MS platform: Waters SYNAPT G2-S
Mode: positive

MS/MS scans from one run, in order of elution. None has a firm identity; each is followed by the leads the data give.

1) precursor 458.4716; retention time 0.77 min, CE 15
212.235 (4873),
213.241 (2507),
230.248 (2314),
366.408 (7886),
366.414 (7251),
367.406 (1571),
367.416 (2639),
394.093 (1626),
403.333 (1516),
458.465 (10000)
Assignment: C32H60N+; most likely C32H60N as [M]+. No structure assigned.

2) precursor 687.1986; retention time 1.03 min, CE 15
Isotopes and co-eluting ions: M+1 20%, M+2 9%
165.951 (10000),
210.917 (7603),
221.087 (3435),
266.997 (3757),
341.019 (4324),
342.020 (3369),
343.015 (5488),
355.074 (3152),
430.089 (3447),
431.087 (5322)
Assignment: Reads as siloxane background ion. A better scan would help confirm this.

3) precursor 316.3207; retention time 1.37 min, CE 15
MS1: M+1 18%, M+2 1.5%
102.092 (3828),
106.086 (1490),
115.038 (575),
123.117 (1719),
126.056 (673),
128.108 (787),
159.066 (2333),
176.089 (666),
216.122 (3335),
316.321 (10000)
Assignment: Best ion formula, uncertain: C19H42NO2+.
